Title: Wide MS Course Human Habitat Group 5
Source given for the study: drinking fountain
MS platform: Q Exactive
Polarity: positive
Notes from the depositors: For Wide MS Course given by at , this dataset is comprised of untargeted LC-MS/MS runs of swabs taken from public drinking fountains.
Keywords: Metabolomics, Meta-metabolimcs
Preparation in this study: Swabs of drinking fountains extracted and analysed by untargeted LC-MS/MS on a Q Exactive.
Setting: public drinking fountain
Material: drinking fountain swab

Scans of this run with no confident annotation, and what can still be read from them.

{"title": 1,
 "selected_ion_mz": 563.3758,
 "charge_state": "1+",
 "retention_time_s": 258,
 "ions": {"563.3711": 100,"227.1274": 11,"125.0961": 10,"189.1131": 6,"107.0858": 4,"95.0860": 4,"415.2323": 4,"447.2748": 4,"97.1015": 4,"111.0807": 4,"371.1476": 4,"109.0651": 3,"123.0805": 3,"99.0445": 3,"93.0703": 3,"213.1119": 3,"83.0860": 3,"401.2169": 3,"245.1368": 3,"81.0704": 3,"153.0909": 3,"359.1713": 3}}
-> Fragments with one fitting formula: 111.0807 C7H11O+, 109.0651 C7H9O+, 107.0858 C8H11+, 99.0445 C5H7O2+, 97.1015 C7H13+, 95.0860 C7H11+, 93.0703 C7H9+, 83.0860 C6H11+, 81.0704 C6H9+. No formula scored well. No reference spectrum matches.

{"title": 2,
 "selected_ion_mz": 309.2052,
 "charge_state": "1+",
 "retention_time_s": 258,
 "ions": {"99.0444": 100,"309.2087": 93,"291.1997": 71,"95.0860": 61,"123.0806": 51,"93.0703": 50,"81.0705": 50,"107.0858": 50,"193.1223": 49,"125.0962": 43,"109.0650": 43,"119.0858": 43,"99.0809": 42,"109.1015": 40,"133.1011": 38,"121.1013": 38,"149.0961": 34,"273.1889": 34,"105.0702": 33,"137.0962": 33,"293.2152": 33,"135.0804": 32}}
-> Fragments with one fitting formula: 137.0962 C9H13O+, 133.1011 C10H13+, 119.0858 C9H11+, 109.1015 C8H13+, 109.0650 C7H9O+, 107.0858 C8H11+, 105.0702 C8H9+, 99.0809 C6H11O+, 99.0444 C5H7O2+, 95.0860 C7H11+, 93.0703 C7H9+, 81.0705 C6H9+. No formula scored well. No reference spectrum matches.

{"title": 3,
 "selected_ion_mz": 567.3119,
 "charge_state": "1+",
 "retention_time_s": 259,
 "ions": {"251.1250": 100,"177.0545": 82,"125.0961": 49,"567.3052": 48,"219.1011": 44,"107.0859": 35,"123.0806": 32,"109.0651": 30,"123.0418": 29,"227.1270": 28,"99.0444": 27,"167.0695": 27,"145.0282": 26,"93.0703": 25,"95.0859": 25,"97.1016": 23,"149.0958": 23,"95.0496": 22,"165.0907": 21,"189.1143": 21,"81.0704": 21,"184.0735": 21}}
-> Best ion formula, uncertain: C28H48NaO10+. The call may need more than this one scan.
Annotated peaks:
  251.1250 C12H20NaO4+
  227.1270 C12H19O4+
  219.1011 C13H15O3+
  184.0735 C9H12O4+•
  177.0545 C10H9O3+
  167.0695 C9H11O3+
  165.0907 C10H13O2+
  145.0282 C9H5O2+
  123.0418 C5H8NaO2+
  109.0651 C7H9O+
  107.0859 C8H11+
  99.0444 C5H7O2+
  97.1016 C7H13+
  95.0859 C7H11+
  95.0496 C6H7O+
  93.0703 C7H9+
  81.0704 C6H9+

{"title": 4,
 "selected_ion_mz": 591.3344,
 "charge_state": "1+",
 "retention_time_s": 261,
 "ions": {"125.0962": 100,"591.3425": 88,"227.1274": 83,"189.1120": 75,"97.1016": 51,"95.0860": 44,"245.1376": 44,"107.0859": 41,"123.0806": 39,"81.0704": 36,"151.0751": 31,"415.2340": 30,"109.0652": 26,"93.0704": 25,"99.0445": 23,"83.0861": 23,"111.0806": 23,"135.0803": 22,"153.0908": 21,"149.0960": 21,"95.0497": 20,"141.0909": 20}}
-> Fragments with one fitting formula: 141.0909 C8H13O2+, 111.0806 C7H11O+, 109.0652 C7H9O+, 107.0859 C8H11+, 99.0445 C5H7O2+, 97.1016 C7H13+, 95.0860 C7H11+, 95.0497 C6H7O+, 93.0704 C7H9+, 83.0861 C6H11+, 81.0704 C6H9+. Formula candidates: C29H51O12+ (100% of fragment height). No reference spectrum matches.

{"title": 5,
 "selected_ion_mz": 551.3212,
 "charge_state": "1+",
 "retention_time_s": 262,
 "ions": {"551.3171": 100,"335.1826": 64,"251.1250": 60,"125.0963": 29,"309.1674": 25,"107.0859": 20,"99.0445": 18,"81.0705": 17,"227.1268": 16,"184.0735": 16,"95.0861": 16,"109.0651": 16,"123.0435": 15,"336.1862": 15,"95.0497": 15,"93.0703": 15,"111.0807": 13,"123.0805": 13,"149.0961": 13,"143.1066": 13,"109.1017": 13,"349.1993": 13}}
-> Fragments with one fitting formula: 143.1066 C8H15O2+, 111.0807 C7H11O+, 109.1017 C8H13+, 109.0651 C7H9O+, 107.0859 C8H11+, 99.0445 C5H7O2+, 95.0861 C7H11+, 95.0497 C6H7O+, 93.0703 C7H9+, 81.0705 C6H9+. No formula scored well. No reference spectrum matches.

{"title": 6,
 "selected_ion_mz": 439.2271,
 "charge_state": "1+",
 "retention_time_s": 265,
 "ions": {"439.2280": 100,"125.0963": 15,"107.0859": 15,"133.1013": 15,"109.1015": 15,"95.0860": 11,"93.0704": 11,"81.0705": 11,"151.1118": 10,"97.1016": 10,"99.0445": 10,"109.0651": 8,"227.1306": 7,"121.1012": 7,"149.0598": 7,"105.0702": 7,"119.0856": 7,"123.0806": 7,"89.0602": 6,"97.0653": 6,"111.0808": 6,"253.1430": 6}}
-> Fragments with one fitting formula: 151.1118 C10H15O+, 133.1013 C10H13+, 119.0856 C9H11+, 111.0808 C7H11O+, 109.1015 C8H13+, 109.0651 C7H9O+, 107.0859 C8H11+, 105.0702 C8H9+, 99.0445 C5H7O2+, 97.1016 C7H13+, 97.0653 C6H9O+, 95.0860 C7H11+, 93.0704 C7H9+, 89.0602 C4H9O2+, 81.0705 C6H9+. Often a marker: 89.0602 (polyethylene glycol unit); isomers are possible. No formula scored well. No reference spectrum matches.

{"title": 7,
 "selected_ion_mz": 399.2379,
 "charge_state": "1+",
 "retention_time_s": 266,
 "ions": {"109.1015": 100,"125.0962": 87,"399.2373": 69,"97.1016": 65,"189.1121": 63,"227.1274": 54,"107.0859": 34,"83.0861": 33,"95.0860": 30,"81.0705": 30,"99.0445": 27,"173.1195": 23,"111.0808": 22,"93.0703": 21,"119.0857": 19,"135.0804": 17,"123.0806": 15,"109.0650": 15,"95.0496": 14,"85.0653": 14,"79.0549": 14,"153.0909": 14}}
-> Likely formula C21H34O7 ([M+H]+, ion C21H35O7+).
Annotated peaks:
  399.2373 C21H35O7+ (precursor)
  227.1274 C12H19O4+
  189.1121 C9H17O4+
  153.0909 C9H13O2+
  119.0857 C9H11+
  111.0808 C7H11O+
  109.1015 C8H13+
  109.0650 C7H9O+
  107.0859 C8H11+
  99.0445 C5H7O2+
  97.1016 C7H13+
  95.0860 C7H11+
  95.0496 C6H7O+
  93.0703 C7H9+
  85.0653 C5H9O+
  83.0861 C6H11+
  81.0705 C6H9+
  79.0549 C6H7+

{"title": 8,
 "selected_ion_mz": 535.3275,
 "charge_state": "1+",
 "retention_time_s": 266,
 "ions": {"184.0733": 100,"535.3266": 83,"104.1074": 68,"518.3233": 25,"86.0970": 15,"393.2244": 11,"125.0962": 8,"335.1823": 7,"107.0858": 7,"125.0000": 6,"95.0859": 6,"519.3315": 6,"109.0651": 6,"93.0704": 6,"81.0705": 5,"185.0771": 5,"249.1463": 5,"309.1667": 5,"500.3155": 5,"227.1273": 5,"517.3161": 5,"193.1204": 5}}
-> Fragments with one fitting formula: 109.0651 C7H9O+, 107.0858 C8H11+, 104.1074 C5H14NO+, 95.0859 C7H11+, 93.0704 C7H9+, 86.0970 C5H12N+, 81.0705 C6H9+. Often a marker: 104.1074 (choline); isomers are possible. No formula scored well. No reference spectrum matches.

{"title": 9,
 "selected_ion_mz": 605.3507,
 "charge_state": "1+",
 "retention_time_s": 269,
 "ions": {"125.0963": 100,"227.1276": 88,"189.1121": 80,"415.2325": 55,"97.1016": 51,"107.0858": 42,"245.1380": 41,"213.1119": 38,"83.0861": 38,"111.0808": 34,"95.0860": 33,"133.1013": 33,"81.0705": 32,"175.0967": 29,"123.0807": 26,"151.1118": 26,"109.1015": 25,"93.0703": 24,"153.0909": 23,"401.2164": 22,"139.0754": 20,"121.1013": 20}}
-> Likely formula C30H52O12 ([M+H]+, ion C30H53O12+).
Annotated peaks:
  415.2325 C21H35O8+
  401.2164 C20H33O8+
  245.1380 C12H21O5+
  227.1276 C12H19O4+
  213.1119 C11H17O4+
  189.1121 C9H17O4+
  175.0967 C8H15O4+
  153.0909 C9H13O2+
  151.1118 C10H15O+
  139.0754 C8H11O2+
  133.1013 C10H13+
  111.0808 C7H11O+
  109.1015 C8H13+
  107.0858 C8H11+
  97.1016 C7H13+
  95.0860 C7H11+
  93.0703 C7H9+
  83.0861 C6H11+
  81.0705 C6H9+

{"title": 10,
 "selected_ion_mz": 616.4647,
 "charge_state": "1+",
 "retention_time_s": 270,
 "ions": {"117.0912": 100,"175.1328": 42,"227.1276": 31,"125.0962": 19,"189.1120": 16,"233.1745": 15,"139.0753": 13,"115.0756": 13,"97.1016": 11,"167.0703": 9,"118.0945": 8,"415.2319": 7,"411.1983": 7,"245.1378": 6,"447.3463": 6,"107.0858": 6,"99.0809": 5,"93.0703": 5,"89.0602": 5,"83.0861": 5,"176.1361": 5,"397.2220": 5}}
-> Fragments with one fitting formula: 117.0912 C6H13O2+, 115.0756 C6H11O2+, 107.0858 C8H11+, 99.0809 C6H11O+, 97.1016 C7H13+, 93.0703 C7H9+, 89.0602 C4H9O2+, 83.0861 C6H11+. No formula scored well. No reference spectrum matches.

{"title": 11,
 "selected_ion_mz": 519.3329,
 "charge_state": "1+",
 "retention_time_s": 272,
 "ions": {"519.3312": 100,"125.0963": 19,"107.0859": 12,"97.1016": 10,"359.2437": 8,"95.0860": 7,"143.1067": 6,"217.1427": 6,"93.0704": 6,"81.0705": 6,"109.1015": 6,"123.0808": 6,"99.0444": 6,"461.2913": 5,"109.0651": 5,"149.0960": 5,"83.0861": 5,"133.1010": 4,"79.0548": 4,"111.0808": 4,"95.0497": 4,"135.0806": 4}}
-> Best ion formula, uncertain: C30H47O7+. This scan alone may not settle the call.
Annotated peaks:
  519.3312 C30H47O7+ (precursor)
  461.2913 C27H41O6+
  359.2437 C19H35O6+
  217.1427 C11H21O4+
  143.1067 C8H15O2+
  133.1010 C10H13+
  111.0808 C7H11O+
  109.1015 C8H13+
  109.0651 C7H9O+
  107.0859 C8H11+
  99.0444 C5H7O2+
  97.1016 C7H13+
  95.0860 C7H11+
  95.0497 C6H7O+
  93.0704 C7H9+
  83.0861 C6H11+
  81.0705 C6H9+
  79.0548 C6H7+

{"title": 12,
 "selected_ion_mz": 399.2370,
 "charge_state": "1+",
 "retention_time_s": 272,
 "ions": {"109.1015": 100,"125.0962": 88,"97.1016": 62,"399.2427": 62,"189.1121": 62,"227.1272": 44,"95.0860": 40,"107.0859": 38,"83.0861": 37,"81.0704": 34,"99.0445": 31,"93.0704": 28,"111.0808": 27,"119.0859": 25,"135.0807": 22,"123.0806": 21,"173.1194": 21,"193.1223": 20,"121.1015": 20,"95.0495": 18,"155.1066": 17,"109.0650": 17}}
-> Formula candidates: C21H35O7+ (96% of fragment height). If right, neutral C21H34O7, [M+H]+. Assuming C21H35O7+: assigned ions: 227.1272 C12H19O4+, 193.1223 C12H17O2+, 189.1121 C9H17O4+, 155.1066 C9H15O2+, 119.0859 C9H11+, 111.0808 C7H11O+, 109.1015 C8H13+, 109.0650 C7H9O+, 107.0859 C8H11+, 99.0445 C5H7O2+, 97.1016 C7H13+, 95.0860 C7H11+, 95.0495 C6H7O+, 93.0704 C7H9+, 83.0861 C6H11+, 81.0704 C6H9+. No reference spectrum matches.

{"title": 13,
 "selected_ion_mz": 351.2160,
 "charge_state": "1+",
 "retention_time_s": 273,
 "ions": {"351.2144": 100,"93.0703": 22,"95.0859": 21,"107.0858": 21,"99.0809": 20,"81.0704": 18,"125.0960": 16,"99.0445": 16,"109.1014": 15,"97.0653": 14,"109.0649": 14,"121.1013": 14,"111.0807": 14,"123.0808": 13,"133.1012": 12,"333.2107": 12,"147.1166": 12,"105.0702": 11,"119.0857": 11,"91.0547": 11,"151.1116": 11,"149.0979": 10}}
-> Best ion formula, uncertain: C18H32NaO5+.
Annotated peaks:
  351.2144 C18H32NaO5+ (precursor)
  151.1116 C10H15O+
  147.1166 C11H15+
  133.1012 C10H13+
  119.0857 C9H11+
  111.0807 C7H11O+
  109.1014 C8H13+
  109.0649 C7H9O+
  107.0858 C8H11+
  105.0702 C8H9+
  99.0809 C6H11O+
  99.0445 C5H7O2+
  97.0653 C6H9O+
  95.0859 C7H11+
  93.0703 C7H9+
  91.0547 C7H7+
  81.0704 C6H9+

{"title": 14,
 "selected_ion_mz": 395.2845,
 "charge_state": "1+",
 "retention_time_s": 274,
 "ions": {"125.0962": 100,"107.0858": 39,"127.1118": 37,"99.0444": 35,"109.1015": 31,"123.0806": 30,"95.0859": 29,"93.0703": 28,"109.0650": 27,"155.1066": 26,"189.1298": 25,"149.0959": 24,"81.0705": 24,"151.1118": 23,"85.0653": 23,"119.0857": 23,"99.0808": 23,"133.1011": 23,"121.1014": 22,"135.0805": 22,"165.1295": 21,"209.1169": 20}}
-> Fragments with one fitting formula: 155.1066 C9H15O2+, 151.1118 C10H15O+, 133.1011 C10H13+, 127.1118 C8H15O+, 119.0857 C9H11+, 109.1015 C8H13+, 109.0650 C7H9O+, 107.0858 C8H11+, 99.0808 C6H11O+, 99.0444 C5H7O2+, 95.0859 C7H11+, 93.0703 C7H9+, 85.0653 C5H9O+, 81.0705 C6H9+. No formula scored well. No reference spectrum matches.

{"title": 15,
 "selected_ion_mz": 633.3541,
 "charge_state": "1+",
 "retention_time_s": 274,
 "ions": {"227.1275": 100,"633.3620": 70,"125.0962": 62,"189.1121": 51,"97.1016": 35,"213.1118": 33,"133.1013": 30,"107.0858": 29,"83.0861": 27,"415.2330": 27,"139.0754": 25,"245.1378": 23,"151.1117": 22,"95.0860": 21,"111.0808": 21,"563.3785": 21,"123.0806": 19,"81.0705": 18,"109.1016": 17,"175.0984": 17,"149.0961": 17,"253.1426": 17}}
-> Fragments with one fitting formula: 151.1117 C10H15O+, 133.1013 C10H13+, 111.0808 C7H11O+, 109.1016 C8H13+, 107.0858 C8H11+, 97.1016 C7H13+, 95.0860 C7H11+, 83.0861 C6H11+, 81.0705 C6H9+. No formula scored well. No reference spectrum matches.

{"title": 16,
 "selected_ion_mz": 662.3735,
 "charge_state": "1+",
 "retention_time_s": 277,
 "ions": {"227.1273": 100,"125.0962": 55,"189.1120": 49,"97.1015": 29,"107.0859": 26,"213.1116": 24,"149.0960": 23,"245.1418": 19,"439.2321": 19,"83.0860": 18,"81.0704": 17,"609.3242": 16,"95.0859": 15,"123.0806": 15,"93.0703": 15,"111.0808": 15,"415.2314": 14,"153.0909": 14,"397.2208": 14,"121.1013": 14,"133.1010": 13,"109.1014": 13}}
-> Best ion formula, uncertain: C32H56NO13+. Another ion of the same compound would help confirm this.
Annotated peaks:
  439.2321 C23H35O8+
  415.2314 C21H35O8+
  397.2208 C21H33O7+
  245.1418 C15H19NO2+•
  227.1273 C12H19O4+
  213.1116 C11H17O4+
  189.1120 C9H17O4+
  153.0909 C9H13O2+
  133.1010 C10H13+
  111.0808 C7H11O+
  109.1014 C8H13+
  107.0859 C8H11+
  97.1015 C7H13+
  95.0859 C7H11+
  93.0703 C7H9+
  83.0860 C6H11+
  81.0704 C6H9+

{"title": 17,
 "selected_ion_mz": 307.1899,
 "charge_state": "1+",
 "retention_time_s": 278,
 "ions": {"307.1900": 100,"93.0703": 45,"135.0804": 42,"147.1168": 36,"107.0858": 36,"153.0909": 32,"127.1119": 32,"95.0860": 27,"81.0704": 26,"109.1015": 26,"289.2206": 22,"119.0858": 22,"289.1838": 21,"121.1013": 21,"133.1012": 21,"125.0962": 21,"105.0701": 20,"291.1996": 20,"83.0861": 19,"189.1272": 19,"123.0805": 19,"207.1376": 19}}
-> Ion formula C18H27O4+; adduct and structure open. This scan alone may not settle the call.
Annotated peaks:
  307.1900 C18H27O4+ (precursor)
  207.1376 C13H19O2+
  189.1272 C13H17O+
  153.0909 C9H13O2+
  147.1168 C11H15+
  133.1012 C10H13+
  127.1119 C8H15O+
  119.0858 C9H11+
  109.1015 C8H13+
  107.0858 C8H11+
  105.0701 C8H9+
  95.0860 C7H11+
  93.0703 C7H9+
  83.0861 C6H11+
  81.0704 C6H9+

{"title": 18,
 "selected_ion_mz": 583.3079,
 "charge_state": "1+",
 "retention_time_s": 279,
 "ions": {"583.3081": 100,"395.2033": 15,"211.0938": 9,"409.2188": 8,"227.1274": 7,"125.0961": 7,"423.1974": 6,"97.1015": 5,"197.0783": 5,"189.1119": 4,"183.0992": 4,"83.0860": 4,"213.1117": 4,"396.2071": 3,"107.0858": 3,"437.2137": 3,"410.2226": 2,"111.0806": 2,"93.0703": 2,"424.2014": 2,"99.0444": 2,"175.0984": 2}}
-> Best ion formula, uncertain: C28H48NaO11+.
Annotated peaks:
  583.3081 C28H48NaO11+ (precursor)
  437.2137 C21H34NaO8+
  423.1974 C20H32NaO8+
  409.2188 C20H34NaO7+
  395.2033 C19H32NaO7+
  227.1274 C12H19O4+
  213.1117 C11H17O4+
  211.0938 C9H16NaO4+
  197.0783 C8H14NaO4+
  189.1119 C9H17O4+
  183.0992 C8H16NaO3+
  111.0806 C7H11O+
  107.0858 C8H11+
  99.0444 C5H7O2+
  97.1015 C7H13+
  93.0703 C7H9+
  83.0860 C6H11+

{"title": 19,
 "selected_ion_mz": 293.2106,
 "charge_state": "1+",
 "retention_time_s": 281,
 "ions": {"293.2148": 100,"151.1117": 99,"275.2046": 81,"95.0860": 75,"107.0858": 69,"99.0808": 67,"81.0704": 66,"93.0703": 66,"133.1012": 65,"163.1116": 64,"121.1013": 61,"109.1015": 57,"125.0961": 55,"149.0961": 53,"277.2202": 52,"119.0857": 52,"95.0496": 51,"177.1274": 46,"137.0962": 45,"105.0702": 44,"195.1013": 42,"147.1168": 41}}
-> Fragments with one fitting formula: 151.1117 C10H15O+, 147.1168 C11H15+, 137.0962 C9H13O+, 133.1012 C10H13+, 119.0857 C9H11+, 109.1015 C8H13+, 107.0858 C8H11+, 105.0702 C8H9+, 99.0808 C6H11O+, 95.0860 C7H11+, 95.0496 C6H7O+, 93.0703 C7H9+, 81.0704 C6H9+. No formula scored well. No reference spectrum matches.

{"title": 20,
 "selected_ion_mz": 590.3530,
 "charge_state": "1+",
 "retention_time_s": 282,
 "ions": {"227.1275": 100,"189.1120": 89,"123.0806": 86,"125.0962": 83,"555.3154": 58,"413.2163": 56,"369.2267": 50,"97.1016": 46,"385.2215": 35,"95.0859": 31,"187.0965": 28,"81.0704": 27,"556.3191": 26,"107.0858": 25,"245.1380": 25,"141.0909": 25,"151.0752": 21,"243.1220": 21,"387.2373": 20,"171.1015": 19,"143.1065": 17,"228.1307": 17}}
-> Best ion formula, uncertain: C29H52NO11+.
Annotated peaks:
  555.3154 C29H47O10+
  413.2163 C21H33O8+
  387.2373 C20H35O7+
  385.2215 C20H33O7+
  369.2267 C20H33O6+
  245.1380 C12H21O5+
  243.1220 C12H19O5+
  227.1275 C12H19O4+
  189.1120 C9H17O4+
  187.0965 C9H15O4+
  171.1015 C9H15O3+
  151.0752 C9H11O2+
  143.1065 C8H15O2+
  141.0909 C8H13O2+
  107.0858 C8H11+
  97.1016 C7H13+
  95.0859 C7H11+
  81.0704 C6H9+

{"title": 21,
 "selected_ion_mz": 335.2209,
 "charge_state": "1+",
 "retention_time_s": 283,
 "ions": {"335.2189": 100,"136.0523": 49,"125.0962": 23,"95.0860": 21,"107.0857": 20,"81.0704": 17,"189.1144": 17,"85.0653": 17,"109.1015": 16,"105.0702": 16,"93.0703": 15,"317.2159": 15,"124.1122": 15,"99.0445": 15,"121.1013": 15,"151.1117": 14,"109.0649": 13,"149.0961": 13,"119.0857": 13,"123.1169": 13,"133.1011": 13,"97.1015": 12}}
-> Fragments with one fitting formula: 151.1117 C10H15O+, 133.1011 C10H13+, 124.1122 C8H14N+, 123.1169 C9H15+, 119.0857 C9H11+, 109.1015 C8H13+, 109.0649 C7H9O+, 107.0857 C8H11+, 105.0702 C8H9+, 99.0445 C5H7O2+, 97.1015 C7H13+, 95.0860 C7H11+, 93.0703 C7H9+, 85.0653 C5H9O+, 81.0704 C6H9+. No formula scored well. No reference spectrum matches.

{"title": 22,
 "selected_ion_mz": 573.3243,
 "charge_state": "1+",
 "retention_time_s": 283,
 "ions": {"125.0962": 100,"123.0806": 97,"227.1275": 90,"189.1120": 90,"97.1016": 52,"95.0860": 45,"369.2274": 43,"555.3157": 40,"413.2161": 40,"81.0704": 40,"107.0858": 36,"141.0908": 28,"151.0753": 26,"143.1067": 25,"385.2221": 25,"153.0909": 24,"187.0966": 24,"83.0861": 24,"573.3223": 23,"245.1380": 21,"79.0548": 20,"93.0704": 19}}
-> Best ion formula, uncertain: C25H45N6O9+. The call may need more than this one scan.
Annotated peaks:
  573.3223 C25H45N6O9+ (precursor)
  555.3157 C25H43N6O8+
  385.2221 C20H33O7+
  369.2274 C20H33O6+
  245.1380 C12H21O5+
  227.1275 C12H19O4+
  189.1120 C9H17O4+
  187.0966 C9H15O4+
  153.0909 C9H13O2+
  151.0753 C9H11O2+
  143.1067 C8H15O2+
  141.0908 C8H13O2+
  107.0858 C8H11+
  97.1016 C7H13+
  95.0860 C7H11+
  93.0704 C7H9+
  83.0861 C6H11+
  81.0704 C6H9+
  79.0548 C6H7+
